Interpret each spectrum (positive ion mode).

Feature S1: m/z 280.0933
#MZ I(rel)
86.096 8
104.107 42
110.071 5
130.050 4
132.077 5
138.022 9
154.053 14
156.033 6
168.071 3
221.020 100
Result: Ion formula probably C8H20NNaO6P+. This scan alone may not settle the call. Elutes at 33 s.

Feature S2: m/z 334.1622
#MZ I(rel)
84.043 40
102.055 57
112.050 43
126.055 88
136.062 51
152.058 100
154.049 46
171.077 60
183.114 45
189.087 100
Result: C13H24N3O7+; most likely C13H23N3O7 as [M+H]+. No structure assigned. This scan alone may not settle the call. Elutes at 71 s.
Ranked candidates for C13H23N3O7 [M+H]+: Ser-Glu-Val, CC(C)C(NC(=O)C(CCC(=O)O)NC(=O)C(N)CO)C(=O)O, p=0.45 | Glu-Ser-Val, CC(C)C(NC(=O)C(CO)NC(=O)C(N)CCC(=O)O)C(=O)O, p=0.03 | none of these, p=0.52
Assigned peaks: 189.087 = C7H13N2O4+ | 171.077 = C7H11N2O3+ | 154.049 = C7H8NO3+ | 152.058 = C7H8N2O2+• | 126.055 = C6H8NO2+ | 112.050 = C4H6N3O+ | 102.055 = C4H8NO2+

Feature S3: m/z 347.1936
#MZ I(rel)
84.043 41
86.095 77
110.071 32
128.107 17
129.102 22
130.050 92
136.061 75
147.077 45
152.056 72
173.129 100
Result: By mass alone: 130.050 C5H8NO3+, 128.107 C7H14NO+, 110.071 C5H8N3+, 86.095 C5H12N+, 84.043 C4H6NO+. Elutes at 71 s.

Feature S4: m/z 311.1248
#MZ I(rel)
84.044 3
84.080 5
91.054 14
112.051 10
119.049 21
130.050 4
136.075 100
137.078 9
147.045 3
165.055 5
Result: [M+H]+ of C14H18N2O6; probably tyrosylglutamic acid, NC(Cc1ccc(O)cc1)C(=O)NC(CCC(=O)O)C(=O)O or a near isomer. Likely class: Carboxylic acids and derivatives. Elutes at 58 s.
Ranked candidates for C14H18N2O6 [M+H]+: tyrosylglutamic acid, NC(Cc1ccc(O)cc1)C(=O)NC(CCC(=O)O)C(=O)O, p=0.75 | none of these, p=0.25
Assigned peaks: 165.055 = C9H9O3+ | 136.075 = C8H10NO+ | 119.049 = C8H7O+ | 91.054 = C7H7+ | 84.080 = C5H10N+

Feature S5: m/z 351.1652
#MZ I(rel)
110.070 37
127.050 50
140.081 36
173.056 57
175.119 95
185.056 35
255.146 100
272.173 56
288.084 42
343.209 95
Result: By mass alone: 140.081 C6H10N3O+. Elutes at 64 s.

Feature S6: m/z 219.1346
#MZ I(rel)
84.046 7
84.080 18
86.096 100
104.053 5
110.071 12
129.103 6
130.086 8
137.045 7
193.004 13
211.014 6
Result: Ion formula probably C9H19N2O4+. Likely class: Carboxylic acids and derivatives. Elutes at 49 s.
Assigned peaks: 130.086 = C6H12NO2+ | 129.103 = C6H13N2O+ | 86.096 = C5H12N+ | 84.080 = C5H10N+

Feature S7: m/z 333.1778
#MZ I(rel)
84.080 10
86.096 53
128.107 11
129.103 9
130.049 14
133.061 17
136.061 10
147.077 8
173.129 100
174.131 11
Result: Ion formula probably C13H25N4O6+. Elutes at 59 s.
Ranked candidates for C13H24N4O6 [M+H]+: Ser-Ile-Asn, CCC(C)C(NC(=O)C(N)CO)C(=O)NC(CC(N)=O)C(=O)O, p=0.15 | Ser-Leu-Asn, CC(C)CC(NC(=O)C(N)CO)C(=O)NC(CC(N)=O)C(=O)O, p=0.09 | none of these, p=0.76
Assigned peaks: 173.129 = C8H17N2O2+ | 147.077 = C5H11N2O3+ | 133.061 = C4H9N2O3+ | 130.049 = C5H8NO3+ | 129.103 = C6H13N2O+ | 128.107 = C7H14NO+ | 86.096 = C5H12N+ | 84.080 = C5H10N+

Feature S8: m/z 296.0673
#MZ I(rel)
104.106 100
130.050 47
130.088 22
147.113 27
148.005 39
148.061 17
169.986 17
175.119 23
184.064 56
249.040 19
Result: Likely Glycero-3-phosphocholine, C[N+](C)(C)CCOP(=O)([O-])OCC(O)CO (C8H20NO6P, [M+K]+). Likely class: Glycerophospholipids. This scan alone may not settle the call. Elutes at 33 s.
Ranked candidates for C8H20NO6P [M+K]+: Glycero-3-phosphocholine, C[N+](C)(C)CCOP(=O)([O-])OCC(O)CO, p=0.86 | none of these, p=0.14
Assigned peaks: 130.050 = C5H8NO3+ | 104.106 = C5H14NO+ choline

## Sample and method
Organism or sample type: Kyphosus hawaiiensis
Acquired on: maXis
Preparation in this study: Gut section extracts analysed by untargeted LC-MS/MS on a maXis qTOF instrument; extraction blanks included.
Material: pyloric caeca
Treatment: wild diet
Setting: wild-caught
Dataset: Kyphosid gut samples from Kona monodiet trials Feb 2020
Tags: fish, seaweed, digestion, metabolomics
